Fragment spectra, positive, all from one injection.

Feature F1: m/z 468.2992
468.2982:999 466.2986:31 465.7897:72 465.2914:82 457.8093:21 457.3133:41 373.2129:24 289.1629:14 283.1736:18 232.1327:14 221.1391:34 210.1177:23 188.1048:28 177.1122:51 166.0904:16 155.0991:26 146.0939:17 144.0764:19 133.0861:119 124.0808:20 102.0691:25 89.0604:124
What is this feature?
Fragments with one fitting formula: 144.0764 C5H10N3O2+. No confident formula. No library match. Elutes at 379 s.

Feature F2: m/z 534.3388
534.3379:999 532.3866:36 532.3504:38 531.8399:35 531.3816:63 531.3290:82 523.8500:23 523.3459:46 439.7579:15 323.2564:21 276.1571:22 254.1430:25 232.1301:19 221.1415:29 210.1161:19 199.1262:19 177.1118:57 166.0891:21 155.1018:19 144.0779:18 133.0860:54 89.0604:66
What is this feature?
No confident formula. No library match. Elutes at 377 s.

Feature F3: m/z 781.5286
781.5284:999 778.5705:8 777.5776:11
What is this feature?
Best ion formula, uncertain: C38H78NaO14+. This ion alone may not settle the call. Elutes at 380 s.

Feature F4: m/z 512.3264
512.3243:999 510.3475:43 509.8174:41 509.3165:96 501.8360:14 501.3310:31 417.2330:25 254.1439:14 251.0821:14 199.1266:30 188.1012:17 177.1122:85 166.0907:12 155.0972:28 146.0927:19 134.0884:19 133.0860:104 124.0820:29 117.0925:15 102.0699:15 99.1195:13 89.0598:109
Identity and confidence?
Fragments with one fitting formula: 89.0598 C4H9O2+. Commonly read as 89.0598 (polyethylene glycol unit), though other structures fit. No confident formula. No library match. Elutes at 377 s.

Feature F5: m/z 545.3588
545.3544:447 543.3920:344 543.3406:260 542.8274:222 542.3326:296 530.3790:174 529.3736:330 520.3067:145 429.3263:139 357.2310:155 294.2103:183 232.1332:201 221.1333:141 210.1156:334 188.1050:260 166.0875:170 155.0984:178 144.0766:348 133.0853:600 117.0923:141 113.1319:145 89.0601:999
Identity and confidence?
Fragments with one fitting formula: 144.0766 C5H10N3O2+, 113.1319 C8H17+, 89.0601 C4H9O2+. Commonly read as 89.0601 (polyethylene glycol unit), though other structures fit. No confident formula. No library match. Elutes at 377 s.

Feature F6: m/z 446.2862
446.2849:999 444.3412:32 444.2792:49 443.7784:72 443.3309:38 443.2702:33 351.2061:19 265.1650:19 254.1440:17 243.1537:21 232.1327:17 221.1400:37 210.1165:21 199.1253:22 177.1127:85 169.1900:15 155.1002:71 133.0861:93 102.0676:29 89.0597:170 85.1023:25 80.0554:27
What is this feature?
Fragments with one fitting formula: 89.0597 C4H9O2+. Commonly read as 89.0597 (polyethylene glycol unit), though other structures fit. No confident formula. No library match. Elutes at 379 s.

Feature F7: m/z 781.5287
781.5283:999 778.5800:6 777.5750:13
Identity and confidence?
Best ion formula, uncertain: C38H78NaO14+. This ion alone may not settle the call. Elutes at 382 s.

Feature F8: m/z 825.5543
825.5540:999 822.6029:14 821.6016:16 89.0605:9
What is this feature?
Best ion formula, uncertain: C40H82NaO15+. This ion alone may not settle the call. Elutes at 381 s.

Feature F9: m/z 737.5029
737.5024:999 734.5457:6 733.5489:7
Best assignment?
Best ion formula, uncertain: C36H74NaO13+. A better scan would help confirm this. Elutes at 381 s.

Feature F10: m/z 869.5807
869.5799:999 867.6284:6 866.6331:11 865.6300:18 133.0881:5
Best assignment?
Best ion formula, uncertain: C42H86NaO16+. This ion alone may not settle the call. Elutes at 380 s.

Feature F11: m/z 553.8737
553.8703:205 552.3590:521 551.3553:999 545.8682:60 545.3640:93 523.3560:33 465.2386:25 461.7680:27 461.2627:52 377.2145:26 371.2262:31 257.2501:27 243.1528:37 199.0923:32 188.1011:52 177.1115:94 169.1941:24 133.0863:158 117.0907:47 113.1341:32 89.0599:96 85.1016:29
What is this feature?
Fragments with one fitting formula: 89.0599 C4H9O2+. No confident formula. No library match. Elutes at 377 s.

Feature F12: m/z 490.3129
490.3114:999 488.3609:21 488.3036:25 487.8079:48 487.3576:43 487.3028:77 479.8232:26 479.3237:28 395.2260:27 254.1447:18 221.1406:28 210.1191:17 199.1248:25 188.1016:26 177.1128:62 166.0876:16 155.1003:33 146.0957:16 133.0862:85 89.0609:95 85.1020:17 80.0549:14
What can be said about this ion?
Fragments with one fitting formula: 146.0957 C10H12N+. No confident formula. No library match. Elutes at 378 s.

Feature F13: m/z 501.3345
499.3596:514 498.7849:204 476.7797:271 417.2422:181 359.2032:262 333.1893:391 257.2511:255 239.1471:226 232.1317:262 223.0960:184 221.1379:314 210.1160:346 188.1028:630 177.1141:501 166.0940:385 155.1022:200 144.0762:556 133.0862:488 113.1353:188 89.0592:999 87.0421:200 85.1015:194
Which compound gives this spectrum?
Fragments with one fitting formula: 144.0762 C5H10N3O2+, 89.0592 C4H9O2+, 85.1015 C6H13+. Commonly read as 89.0592 (polyethylene glycol unit), though other structures fit. No confident formula. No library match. Elutes at 378 s.

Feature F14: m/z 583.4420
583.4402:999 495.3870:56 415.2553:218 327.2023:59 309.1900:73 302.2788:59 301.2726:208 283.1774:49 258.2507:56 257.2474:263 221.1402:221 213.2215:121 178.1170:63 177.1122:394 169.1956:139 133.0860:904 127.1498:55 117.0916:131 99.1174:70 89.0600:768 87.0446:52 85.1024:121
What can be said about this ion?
Tentatively Polidocanol, CCCCCCCCCCCCOCCOCCOCCOCCOCCOCCOCCOCCOCCO or a related isomer (C30H62O10, [M+H]+). Class: Organooxygen compounds. Elutes at 384 s.
Ranked candidates for C30H62O10 [M+H]+: Polidocanol, CCCCCCCCCCCCOCCOCCOCCOCCOCCOCCOCCOCCOCCO, p=0.58 | something else, p=0.42

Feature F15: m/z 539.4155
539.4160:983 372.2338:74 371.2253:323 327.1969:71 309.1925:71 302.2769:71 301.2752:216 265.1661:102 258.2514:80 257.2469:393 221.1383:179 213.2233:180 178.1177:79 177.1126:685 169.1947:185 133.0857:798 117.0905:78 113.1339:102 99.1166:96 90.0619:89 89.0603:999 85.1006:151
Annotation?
Tentatively Octaethylene glycol monododecyl ether, CCCCCCCCCCCCOCCOCCOCCOCCOCCOCCOCCOCCO or a related isomer (C28H58O9, [M+H]+). Class: Organooxygen compounds. Elutes at 385 s.
Ranked candidates for C28H58O9 [M+H]+: Octaethylene glycol monododecyl ether, CCCCCCCCCCCCOCCOCCOCCOCCOCCOCCOCCOCCO, p=0.51 | something else, p=0.49
